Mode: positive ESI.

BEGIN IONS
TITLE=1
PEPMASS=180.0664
94.0659 36 C6H8N+ loss of C3H2O3
123.0790 4
135.0776 6
137.0822 5
138.0587 8
155.9776 7
157.9695 4
180.0656 100 C9H10NO3+ (precursor)
END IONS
Tentatively 4-Acetamidobenzoic acid, CC(=O)Nc1ccc(C(=O)O)cc1 (C9H9NO3, [M+H]+). (p = 0.61). It comes off at 2.3 min.
Ranked candidates for C9H9NO3 [M+H]+: 4-Acetamidobenzoic acid, CC(=O)Nc1ccc(C(=O)O)cc1 0.61 | none of these 0.39

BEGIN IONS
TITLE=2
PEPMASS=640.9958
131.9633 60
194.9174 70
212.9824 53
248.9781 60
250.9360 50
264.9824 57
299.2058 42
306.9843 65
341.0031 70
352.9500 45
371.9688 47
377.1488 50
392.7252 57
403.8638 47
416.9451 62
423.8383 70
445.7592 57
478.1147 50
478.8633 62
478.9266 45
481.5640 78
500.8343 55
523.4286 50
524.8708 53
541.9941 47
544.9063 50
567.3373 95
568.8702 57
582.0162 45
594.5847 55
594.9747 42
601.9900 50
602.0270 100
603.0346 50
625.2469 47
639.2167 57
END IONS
Reads as inorganic or metal-containing ion. (p = 0.65). It comes off at 2.0 min.

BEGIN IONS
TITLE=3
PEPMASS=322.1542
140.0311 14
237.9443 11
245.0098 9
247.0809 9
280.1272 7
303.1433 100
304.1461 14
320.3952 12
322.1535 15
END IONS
Tentative composition C19H20N3O2+. This scan alone may not settle the call. It comes off at 2.0 min.

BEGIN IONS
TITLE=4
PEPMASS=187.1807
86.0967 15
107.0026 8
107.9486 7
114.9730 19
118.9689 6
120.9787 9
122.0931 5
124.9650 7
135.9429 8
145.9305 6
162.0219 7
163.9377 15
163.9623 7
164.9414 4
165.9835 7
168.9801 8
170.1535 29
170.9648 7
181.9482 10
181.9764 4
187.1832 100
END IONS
Losses from the precursor: NH3 to 170.1535. By mass alone: 86.0967 C5H12N+. It comes off at 1.9 min.

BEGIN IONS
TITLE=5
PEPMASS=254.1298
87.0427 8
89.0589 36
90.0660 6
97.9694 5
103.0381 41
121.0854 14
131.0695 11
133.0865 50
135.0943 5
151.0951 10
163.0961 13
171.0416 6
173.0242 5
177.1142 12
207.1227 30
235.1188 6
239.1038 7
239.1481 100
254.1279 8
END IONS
No confident match or formula. It comes off at 1.9 min.

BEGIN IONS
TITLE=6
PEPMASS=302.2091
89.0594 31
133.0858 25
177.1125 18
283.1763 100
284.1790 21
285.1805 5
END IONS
Tentative composition C14H28N3O4+. This scan alone may not settle the call. Much of the strong signal is not assigned to this ion. It comes off at 2.2 min.

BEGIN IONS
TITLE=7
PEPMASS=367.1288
111.0446 5 C6H7O2+
163.0267 9
207.0521 8
233.0714 11 C15H9N2O+
251.0874 8
277.0934 14 C14H15NO5+•
321.1217 100 C19H17N2O3+ loss of CH2O2
322.1265 22
367.1308 4 C20H19N2O5+ (precursor)
END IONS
Tentative composition C20H19N2O5+. This scan alone may not settle the call. (p = 0.80). It comes off at 2.2 min.

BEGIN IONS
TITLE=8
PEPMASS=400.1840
113.9451 7
115.9622 8
127.9883 5
133.9695 17
152.0599 8
152.9774 7
153.0655 6 C7H9N2O2+
164.0561 10
191.0393 9
220.1212 7
238.1299 100 C13H17N3Na+
239.1116 5
239.1346 13
248.8936 8
254.9214 5
268.9939 7
297.0863 4
309.9457 7
344.8390 4
346.9974 9
354.8819 6
355.8829 9
359.0221 5
361.0536 5
367.0023 7
373.9650 6
377.0007 25
386.9988 16
394.9182 9
400.1830 74 C19H27N3NaO5+ (precursor)
END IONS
Likely formula C19H27N3O5 ([M+Na]+, ion C19H27N3NaO5+). This ion alone may not settle the call. (p = 0.71). It comes off at 2.2 min.

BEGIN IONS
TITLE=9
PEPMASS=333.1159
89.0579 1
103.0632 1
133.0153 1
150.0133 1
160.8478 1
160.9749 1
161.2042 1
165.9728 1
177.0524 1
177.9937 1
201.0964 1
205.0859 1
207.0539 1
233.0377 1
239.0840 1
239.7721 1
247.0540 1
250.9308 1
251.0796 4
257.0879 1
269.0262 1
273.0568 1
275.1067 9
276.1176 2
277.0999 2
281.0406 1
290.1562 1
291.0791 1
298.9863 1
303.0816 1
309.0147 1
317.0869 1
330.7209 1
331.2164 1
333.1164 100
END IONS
Tentative composition C12H22NaO9+. This scan alone may not settle the call. It comes off at 2.2 min.

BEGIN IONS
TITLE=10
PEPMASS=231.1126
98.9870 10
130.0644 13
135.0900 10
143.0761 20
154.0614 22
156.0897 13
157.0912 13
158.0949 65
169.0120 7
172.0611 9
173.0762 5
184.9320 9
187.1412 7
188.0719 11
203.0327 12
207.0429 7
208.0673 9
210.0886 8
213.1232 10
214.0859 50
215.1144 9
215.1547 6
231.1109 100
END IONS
Likely formula C13H14N2O2 ([M+H]+, ion C13H15N2O2+). It comes off at 2.2 min.

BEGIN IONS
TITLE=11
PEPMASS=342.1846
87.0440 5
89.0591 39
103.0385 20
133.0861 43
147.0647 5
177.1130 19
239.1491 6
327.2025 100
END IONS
Probably not a sample metabolite as such: magnesium adduct ion, MgC18H28N3S+. (p = 0.64). It comes off at 2.4 min.

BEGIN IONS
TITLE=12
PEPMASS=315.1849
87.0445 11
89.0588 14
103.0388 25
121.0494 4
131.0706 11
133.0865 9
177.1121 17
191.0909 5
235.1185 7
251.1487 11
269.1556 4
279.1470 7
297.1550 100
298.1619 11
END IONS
Probably not a sample metabolite as such: magnesium adduct ion, MgC15H31O3S+. (p = 0.50). It comes off at 2.2 min.

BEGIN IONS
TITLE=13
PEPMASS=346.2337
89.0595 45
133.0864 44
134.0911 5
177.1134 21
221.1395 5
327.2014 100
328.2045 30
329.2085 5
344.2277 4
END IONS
By mass alone: 89.0595 C4H9O2+. It comes off at 2.4 min.

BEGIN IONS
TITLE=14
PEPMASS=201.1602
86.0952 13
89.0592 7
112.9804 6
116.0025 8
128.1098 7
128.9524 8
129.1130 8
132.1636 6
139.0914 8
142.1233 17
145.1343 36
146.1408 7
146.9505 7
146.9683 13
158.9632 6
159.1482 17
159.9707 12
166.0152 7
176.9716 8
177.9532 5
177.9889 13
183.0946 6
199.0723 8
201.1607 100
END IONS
Likely formula C10H20N2O2 ([M+H]+, ion C10H21N2O2+). It comes off at 2.0 min.

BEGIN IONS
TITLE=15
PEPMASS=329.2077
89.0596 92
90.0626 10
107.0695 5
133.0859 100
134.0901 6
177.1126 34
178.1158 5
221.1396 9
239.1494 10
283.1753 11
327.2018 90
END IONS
By mass alone: 107.0695 C4H11O3+, 89.0596 C4H9O2+. It comes off at 2.4 min.

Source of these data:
Sample origin: Homo sapiens
Instrument: maXis impact HD
Extract: 90% ethanol-water
Material: stool (fecal swab)
Method: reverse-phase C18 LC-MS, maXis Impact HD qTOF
Title: American Gut Phase 1 - Metabolomics
